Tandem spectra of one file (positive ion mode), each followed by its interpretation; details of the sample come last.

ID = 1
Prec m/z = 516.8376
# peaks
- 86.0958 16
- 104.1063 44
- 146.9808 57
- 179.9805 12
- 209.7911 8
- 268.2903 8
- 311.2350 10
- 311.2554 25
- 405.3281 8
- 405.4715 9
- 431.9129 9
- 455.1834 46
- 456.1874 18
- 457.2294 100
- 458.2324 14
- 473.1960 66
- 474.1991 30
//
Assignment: Fragments with one fitting formula: 104.1063 C5H14NO+, 86.0958 C5H12N+. The spectrum may be mixed. RT 155 s. Collision energy 27.

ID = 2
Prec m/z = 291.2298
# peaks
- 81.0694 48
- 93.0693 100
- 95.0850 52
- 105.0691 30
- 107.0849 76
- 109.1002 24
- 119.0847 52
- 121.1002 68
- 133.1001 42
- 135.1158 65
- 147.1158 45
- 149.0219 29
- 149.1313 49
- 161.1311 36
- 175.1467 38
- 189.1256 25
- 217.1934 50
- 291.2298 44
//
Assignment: Fragments with one fitting formula: 161.1311 C12H17+, 149.1313 C11H17+, 147.1158 C11H15+, 135.1158 C10H15+, 133.1001 C10H13+, 121.1002 C9H13+, 119.0847 C9H11+, 109.1002 C8H13+, 107.0849 C8H11+, 105.0691 C8H9+, 95.0850 C7H11+, 93.0693 C7H9+, 81.0694 C6H9+. RT 126 s. Collision energy 27.

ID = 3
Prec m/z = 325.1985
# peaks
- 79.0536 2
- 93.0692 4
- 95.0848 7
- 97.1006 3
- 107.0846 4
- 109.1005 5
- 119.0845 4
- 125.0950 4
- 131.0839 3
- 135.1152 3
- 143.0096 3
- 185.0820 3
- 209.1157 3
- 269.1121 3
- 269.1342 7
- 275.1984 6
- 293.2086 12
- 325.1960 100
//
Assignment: C16H30NaO5+; most likely C16H30O5 as [M+Na]+. No structure assigned. Another ion of the same compound would help confirm this. (p = 0.92). RT 184 s. Collision energy 27.
Peak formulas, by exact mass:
- 79.0536: C6H7+
- 93.0692: C7H9+
- 95.0848: C7H11+
- 97.1006: C7H13+
- 107.0846: C8H11+
- 109.1005: C8H13+
- 119.0845: C9H11+
- 125.0950: C8H13O+
- 131.0839: C10H11+
- 135.1152: C10H15+
- 269.1342: C12H22NaO5+
- 325.1960: C16H30NaO5+ (precursor)

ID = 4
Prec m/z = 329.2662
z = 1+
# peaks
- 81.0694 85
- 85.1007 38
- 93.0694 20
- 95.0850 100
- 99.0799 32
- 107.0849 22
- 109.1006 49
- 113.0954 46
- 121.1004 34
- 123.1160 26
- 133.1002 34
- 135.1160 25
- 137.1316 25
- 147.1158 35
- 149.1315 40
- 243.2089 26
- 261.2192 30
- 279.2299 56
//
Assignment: Fragments with one fitting formula: 137.1316 C10H17+, 123.1160 C9H15+, 121.1004 C9H13+, 113.0954 C7H13O+, 109.1006 C8H13+, 107.0849 C8H11+, 99.0799 C6H11O+, 95.0850 C7H11+, 93.0694 C7H9+, 85.1007 C6H13+, 81.0694 C6H9+. RT 125 s. Collision energy 27.

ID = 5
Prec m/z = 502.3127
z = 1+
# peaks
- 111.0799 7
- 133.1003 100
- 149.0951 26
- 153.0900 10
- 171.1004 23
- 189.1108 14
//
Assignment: Fragments with one fitting formula: 171.1004 C9H15O3+, 149.0951 C10H13O+, 133.1003 C10H13+, 111.0799 C7H11O+. Tentative formulas, best first: C22H49NO9P+ (score 0.08, explains 98%). RT 127 s. Collision energy 27.

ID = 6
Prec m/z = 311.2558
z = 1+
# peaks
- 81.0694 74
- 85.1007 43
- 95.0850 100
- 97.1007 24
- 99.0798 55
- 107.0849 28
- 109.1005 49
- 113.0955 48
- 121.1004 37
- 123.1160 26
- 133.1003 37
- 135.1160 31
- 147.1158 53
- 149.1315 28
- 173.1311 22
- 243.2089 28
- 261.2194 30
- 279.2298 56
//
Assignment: Fragments with one fitting formula: 149.1315 C11H17+, 135.1160 C10H15+, 123.1160 C9H15+, 121.1004 C9H13+, 113.0955 C7H13O+, 109.1005 C8H13+, 107.0849 C8H11+, 99.0798 C6H11O+, 97.1007 C7H13+, 95.0850 C7H11+, 85.1007 C6H13+, 81.0694 C6H9+. RT 125 s. Collision energy 27.

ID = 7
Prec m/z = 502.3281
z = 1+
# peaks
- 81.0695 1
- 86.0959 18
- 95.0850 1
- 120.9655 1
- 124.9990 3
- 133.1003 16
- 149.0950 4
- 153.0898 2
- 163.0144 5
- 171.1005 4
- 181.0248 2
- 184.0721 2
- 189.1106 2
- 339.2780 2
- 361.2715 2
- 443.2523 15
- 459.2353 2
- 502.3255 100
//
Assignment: A weak lead: LPC 18:2, C26H50NO7P, [M+H-H2O]+. (p = 0.69). RT 135 s. Collision energy 27.
Peak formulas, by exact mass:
- 81.0695: C6H9+
- 86.0959: C5H12N+
- 95.0850: C7H11+
- 124.9990: C2H6O4P+
- 133.1003: C10H13+
- 149.0950: C10H13O+
- 153.0898: C9H13O2+
- 163.0144: C5H8O4P+
- 171.1005: C9H15O3+
- 181.0248: C5H10O5P+
- 184.0721: C5H15NO4P+
- 361.2715: C23H37O3+
- 443.2523: C23H40O6P+
- 502.3255: C26H49NO6P+ (precursor)

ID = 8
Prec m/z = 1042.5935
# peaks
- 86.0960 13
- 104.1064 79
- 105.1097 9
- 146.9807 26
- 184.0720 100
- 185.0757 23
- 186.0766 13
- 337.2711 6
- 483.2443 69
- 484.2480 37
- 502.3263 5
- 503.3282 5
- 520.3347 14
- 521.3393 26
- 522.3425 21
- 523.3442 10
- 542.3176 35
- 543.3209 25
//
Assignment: Fragments with one fitting formula: 104.1064 C5H14NO+, 86.0960 C5H12N+. The spectrum may be mixed. RT 156 s. Collision energy 27.

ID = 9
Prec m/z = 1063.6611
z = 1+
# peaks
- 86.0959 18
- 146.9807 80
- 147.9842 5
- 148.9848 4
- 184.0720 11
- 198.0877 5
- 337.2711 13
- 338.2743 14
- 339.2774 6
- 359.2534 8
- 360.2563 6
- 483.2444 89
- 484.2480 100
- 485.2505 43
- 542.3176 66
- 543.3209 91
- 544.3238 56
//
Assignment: Ion formula probably C52H100N2NaO14P2+. The selected precursor is its M+2 isotope peak. (p = 0.82). RT 135 s. Collision energy 27.

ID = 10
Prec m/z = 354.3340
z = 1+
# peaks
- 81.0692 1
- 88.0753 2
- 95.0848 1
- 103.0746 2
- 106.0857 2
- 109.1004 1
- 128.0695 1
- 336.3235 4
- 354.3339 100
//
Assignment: Ion formula probably C22H44NO2+. (p = 0.77). RT 127 s. Collision energy 27.
Peak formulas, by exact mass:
- 81.0692: C6H9+
- 88.0753: C4H10NO+
- 95.0848: C7H11+
- 103.0746: C5H11O2+
- 106.0857: C4H12NO2+
- 109.1004: C8H13+
- 128.0695: C6H10NO2+
- 336.3235: C22H42NO+
- 354.3339: C22H44NO2+ (precursor)

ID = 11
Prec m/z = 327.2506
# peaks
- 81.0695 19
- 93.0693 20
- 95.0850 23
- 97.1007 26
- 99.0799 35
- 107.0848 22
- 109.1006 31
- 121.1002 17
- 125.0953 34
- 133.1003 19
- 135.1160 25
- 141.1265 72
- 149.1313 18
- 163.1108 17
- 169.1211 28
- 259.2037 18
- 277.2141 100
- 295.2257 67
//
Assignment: Fragments with one fitting formula: 169.1211 C10H17O2+, 149.1313 C11H17+, 141.1265 C9H17O+, 135.1160 C10H15+, 125.0953 C8H13O+, 121.1002 C9H13+, 109.1006 C8H13+, 107.0848 C8H11+, 99.0799 C6H11O+, 97.1007 C7H13+, 95.0850 C7H11+, 93.0693 C7H9+, 81.0695 C6H9+. RT 126 s. Collision energy 27.

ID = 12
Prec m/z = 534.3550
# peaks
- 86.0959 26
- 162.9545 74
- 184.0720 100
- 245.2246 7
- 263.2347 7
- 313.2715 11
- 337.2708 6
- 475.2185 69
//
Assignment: A weak lead: LPC 19:2, C27H52NO7P, [M+H]+. The spectrum may be mixed. RT 182 s. Collision energy 27.

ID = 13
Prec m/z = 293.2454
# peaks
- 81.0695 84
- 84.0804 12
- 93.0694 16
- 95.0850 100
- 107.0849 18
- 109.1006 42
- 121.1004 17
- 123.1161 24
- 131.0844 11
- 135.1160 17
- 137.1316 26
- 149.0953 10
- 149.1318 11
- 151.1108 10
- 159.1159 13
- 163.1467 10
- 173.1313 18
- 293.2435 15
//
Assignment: Fragments with one fitting formula: 163.1467 C12H19+, 151.1108 C10H15O+, 149.1318 C11H17+, 149.0953 C10H13O+, 137.1316 C10H17+, 135.1160 C10H15+, 123.1161 C9H15+, 121.1004 C9H13+, 109.1006 C8H13+, 107.0849 C8H11+, 95.0850 C7H11+, 93.0694 C7H9+, 84.0804 C5H10N+, 81.0695 C6H9+. RT 126 s. Collision energy 27.

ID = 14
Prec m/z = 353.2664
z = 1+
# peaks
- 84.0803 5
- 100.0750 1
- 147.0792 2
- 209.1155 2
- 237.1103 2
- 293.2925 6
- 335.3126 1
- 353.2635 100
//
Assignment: Fragments with one fitting formula: 100.0750 C5H10NO+, 84.0803 C5H10N+. RT 171 s. Collision energy 27.

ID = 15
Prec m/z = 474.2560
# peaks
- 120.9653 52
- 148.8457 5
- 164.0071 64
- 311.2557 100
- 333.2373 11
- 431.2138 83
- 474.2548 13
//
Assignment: Ion formula probably C20H36N5O8+. This spectrum alone may not be enough to confirm it. (p = 0.59). RT 124 s. Collision energy 27.
Peak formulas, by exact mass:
- 333.2373: C16H33N2O5+
- 474.2548: C20H36N5O8+ (precursor)

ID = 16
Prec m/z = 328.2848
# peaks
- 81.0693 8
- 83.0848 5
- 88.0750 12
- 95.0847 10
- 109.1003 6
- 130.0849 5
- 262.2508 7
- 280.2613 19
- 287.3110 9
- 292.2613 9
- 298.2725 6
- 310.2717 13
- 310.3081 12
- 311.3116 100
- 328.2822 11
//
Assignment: Ion formula probably C19H38NO3+. Some main peaks are unassigned, so the spectrum may be mixed. RT 180 s. Collision energy 27.

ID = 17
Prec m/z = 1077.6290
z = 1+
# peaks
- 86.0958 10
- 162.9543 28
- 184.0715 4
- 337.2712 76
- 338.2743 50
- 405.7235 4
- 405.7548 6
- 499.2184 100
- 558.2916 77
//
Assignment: Ion formula probably C52H100KN2O14P2+. Another ion of the same compound would help confirm this. (p = 0.77). RT 139 s. Collision energy 27.
Peak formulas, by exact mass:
- 86.0958: C5H12N+
- 162.9543: C2H5KO4P+
- 337.2712: C21H37O3+

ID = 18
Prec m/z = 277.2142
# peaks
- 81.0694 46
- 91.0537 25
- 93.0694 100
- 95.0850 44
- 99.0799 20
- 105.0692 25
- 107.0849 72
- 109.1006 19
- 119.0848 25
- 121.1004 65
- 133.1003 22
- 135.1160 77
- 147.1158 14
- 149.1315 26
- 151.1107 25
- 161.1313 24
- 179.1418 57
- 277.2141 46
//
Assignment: Fragments with one fitting formula: 161.1313 C12H17+, 151.1107 C10H15O+, 149.1315 C11H17+, 147.1158 C11H15+, 135.1160 C10H15+, 133.1003 C10H13+, 121.1004 C9H13+, 119.0848 C9H11+, 109.1006 C8H13+, 107.0849 C8H11+, 105.0692 C8H9+, 99.0799 C6H11O+, 95.0850 C7H11+, 93.0694 C7H9+, 91.0537 C7H7+, 81.0694 C6H9+. Tentative formulas, best first: C16H30NaO2+ (score 0.17, explains 93%). RT 126 s. Collision energy 27.

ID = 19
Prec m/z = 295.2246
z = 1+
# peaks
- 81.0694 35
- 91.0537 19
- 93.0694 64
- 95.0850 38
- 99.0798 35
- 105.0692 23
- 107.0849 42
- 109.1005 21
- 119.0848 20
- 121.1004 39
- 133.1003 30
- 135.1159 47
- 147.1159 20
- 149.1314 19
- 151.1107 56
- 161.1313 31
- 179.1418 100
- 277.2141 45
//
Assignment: Fragments with one fitting formula: 161.1313 C12H17+, 151.1107 C10H15O+, 149.1314 C11H17+, 147.1159 C11H15+, 135.1159 C10H15+, 133.1003 C10H13+, 121.1004 C9H13+, 119.0848 C9H11+, 109.1005 C8H13+, 107.0849 C8H11+, 105.0692 C8H9+, 99.0798 C6H11O+, 95.0850 C7H11+, 93.0694 C7H9+, 91.0537 C7H7+, 81.0694 C6H9+. RT 129 s. Collision energy 27.

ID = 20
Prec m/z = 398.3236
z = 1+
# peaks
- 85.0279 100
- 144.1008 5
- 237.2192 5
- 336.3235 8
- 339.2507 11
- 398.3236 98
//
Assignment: Fragments with one fitting formula: 144.1008 C7H14NO2+, 85.0279 C4H5O2+. RT 131 s. Collision energy 27.

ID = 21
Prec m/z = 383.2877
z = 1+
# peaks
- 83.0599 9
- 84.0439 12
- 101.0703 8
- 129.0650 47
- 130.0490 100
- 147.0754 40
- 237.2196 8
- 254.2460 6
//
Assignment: Fragments with one fitting formula: 147.0754 C5H11N2O3+, 130.0490 C5H8NO3+, 129.0650 C5H9N2O2+, 101.0703 C4H9N2O+, 84.0439 C4H6NO+, 83.0599 C4H7N2+. RT 128 s. Collision energy 27.

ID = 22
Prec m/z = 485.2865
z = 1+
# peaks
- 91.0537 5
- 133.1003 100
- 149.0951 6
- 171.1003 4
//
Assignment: Fragments with one fitting formula: 149.0951 C10H13O+, 133.1003 C10H13+. Tentative formulas, best first: C22H46O9P+ (score 0.19, explains 100%). RT 127 s. Collision energy 27.

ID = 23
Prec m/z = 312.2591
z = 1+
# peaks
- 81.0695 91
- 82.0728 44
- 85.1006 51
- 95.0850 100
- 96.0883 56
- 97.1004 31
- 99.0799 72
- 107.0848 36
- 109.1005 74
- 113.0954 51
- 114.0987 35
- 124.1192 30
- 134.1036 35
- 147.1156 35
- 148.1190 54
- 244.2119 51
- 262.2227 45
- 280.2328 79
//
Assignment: Fragments with one fitting formula: 109.1005 C8H13+, 107.0848 C8H11+, 99.0799 C6H11O+, 97.1004 C7H13+, 95.0850 C7H11+, 85.1006 C6H13+, 81.0695 C6H9+. RT 125 s. Collision energy 27.

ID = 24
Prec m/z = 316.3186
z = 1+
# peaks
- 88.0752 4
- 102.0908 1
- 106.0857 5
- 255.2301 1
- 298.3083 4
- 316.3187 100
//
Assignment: Fragments with one fitting formula: 106.0857 C4H12NO2+, 102.0908 C5H12NO+, 88.0752 C4H10NO+. RT 123 s. Collision energy 27.

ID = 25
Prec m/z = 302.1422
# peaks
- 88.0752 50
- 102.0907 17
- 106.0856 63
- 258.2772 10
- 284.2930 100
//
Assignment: Fragments with one fitting formula: 106.0856 C4H12NO2+, 102.0907 C5H12NO+, 88.0752 C4H10NO+. The spectrum may be mixed. RT 128 s. Collision energy 27.

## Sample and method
Organism: Helicoverpa armigera
Instrument: Thermo Fusion Tribrid Orbitrap
Method: positive mode
Material: whole larvae
Medium: artificial diet
Time: late response (48 h)
Treatment: artificial diet (control)
Run details: sample source: Late
Data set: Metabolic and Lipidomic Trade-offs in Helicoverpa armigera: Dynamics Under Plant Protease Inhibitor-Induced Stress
